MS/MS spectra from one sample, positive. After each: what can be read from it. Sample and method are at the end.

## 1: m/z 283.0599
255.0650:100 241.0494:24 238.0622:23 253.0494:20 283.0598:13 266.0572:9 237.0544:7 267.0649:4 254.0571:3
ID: No formula scored well. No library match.

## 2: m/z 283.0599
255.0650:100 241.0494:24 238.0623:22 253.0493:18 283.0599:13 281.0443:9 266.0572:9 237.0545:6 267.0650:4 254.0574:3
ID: No formula scored well. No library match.

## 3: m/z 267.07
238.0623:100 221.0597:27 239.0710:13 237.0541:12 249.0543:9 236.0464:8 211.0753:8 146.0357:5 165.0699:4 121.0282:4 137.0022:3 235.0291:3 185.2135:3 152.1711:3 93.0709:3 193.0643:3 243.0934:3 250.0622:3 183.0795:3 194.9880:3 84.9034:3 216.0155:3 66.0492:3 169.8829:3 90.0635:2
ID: Reads as metal adduct ion. (p = 0.81).

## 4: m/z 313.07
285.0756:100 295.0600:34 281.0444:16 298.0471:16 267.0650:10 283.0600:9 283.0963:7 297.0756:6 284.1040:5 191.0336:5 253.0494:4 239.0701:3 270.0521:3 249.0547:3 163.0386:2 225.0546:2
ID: No formula scored well. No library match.

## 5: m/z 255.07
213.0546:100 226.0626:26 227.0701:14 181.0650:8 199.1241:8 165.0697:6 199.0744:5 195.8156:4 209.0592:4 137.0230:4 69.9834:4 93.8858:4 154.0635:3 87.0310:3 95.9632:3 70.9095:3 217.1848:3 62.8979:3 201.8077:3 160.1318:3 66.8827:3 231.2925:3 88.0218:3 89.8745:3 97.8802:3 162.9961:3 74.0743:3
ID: Reads as metal adduct ion. (p = 0.76).

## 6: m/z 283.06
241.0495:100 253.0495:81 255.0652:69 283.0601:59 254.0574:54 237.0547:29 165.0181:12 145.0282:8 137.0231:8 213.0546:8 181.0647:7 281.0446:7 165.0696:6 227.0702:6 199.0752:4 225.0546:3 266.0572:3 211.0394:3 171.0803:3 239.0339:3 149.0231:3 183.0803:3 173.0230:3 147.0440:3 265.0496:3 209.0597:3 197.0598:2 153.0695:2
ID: No formula scored well. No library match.

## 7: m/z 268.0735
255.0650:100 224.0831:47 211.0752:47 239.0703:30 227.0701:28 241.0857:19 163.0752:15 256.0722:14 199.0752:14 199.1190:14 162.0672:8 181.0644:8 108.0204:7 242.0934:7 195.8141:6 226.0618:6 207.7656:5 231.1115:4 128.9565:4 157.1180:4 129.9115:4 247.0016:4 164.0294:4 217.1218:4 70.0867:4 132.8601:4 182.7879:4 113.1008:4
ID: No formula scored well. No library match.

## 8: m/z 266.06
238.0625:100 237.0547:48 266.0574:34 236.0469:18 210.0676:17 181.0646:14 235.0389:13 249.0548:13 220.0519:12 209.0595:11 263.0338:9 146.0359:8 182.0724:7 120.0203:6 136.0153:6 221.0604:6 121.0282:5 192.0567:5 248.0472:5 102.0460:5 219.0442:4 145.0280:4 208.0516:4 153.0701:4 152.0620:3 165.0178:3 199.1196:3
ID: Reads as metal adduct ion. (p = 0.91).

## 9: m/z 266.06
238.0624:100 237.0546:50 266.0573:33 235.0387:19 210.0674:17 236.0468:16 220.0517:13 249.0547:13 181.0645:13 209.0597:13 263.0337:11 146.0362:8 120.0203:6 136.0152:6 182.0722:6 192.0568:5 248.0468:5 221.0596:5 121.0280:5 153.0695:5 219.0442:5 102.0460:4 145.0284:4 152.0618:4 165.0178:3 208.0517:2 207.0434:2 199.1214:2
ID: Reads as metal adduct ion. (p = 0.91).

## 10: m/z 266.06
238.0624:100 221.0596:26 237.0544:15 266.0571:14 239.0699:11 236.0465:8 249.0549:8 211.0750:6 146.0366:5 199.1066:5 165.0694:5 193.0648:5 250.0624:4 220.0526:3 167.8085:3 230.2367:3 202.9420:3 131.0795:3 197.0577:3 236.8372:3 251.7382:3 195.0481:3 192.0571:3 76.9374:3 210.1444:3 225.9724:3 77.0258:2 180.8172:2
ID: Reads as metal adduct ion. (p = 0.91).

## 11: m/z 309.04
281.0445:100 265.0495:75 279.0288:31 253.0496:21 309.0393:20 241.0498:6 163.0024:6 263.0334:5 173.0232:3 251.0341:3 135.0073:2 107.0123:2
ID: No formula scored well. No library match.

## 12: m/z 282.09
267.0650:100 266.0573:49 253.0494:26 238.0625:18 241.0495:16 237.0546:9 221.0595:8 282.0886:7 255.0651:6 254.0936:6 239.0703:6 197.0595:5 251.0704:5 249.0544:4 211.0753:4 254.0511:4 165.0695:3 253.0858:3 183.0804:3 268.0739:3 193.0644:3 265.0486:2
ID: No formula scored well. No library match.

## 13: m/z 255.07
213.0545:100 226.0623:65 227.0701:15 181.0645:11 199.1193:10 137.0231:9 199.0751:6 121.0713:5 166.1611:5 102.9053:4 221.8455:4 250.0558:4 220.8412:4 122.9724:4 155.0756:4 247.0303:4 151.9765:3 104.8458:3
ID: Reads as metal adduct ion. (p = 0.76).

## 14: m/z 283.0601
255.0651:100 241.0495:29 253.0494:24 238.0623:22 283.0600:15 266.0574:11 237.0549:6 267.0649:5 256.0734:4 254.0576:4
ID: No formula scored well. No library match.

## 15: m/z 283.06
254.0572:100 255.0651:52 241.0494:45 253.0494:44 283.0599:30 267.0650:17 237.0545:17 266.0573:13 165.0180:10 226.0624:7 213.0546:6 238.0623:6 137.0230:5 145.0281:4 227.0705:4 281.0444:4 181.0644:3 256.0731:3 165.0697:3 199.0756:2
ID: No formula scored well. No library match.

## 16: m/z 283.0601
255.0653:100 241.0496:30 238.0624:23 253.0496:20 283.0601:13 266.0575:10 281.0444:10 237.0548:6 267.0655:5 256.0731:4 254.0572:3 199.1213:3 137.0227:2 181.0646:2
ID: No formula scored well. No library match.

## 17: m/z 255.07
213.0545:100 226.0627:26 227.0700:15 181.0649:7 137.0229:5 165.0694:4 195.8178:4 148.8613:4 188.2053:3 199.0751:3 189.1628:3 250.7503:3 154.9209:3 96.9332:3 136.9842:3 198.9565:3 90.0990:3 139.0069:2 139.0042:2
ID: Reads as metal adduct ion. (p = 0.76).

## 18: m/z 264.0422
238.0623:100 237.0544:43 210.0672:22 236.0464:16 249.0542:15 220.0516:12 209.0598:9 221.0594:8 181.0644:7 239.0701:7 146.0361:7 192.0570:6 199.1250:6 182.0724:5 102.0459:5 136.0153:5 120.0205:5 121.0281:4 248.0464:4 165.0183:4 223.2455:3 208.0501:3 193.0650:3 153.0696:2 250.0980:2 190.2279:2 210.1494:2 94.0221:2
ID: No formula scored well. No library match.

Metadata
Acquired on: LTQ Orbitrap
Sample: run type: standard; extract: 75% methanol with 0.1% formic acid; material: polyphenol standard compound
Data set: MSn study of polyphenol standards
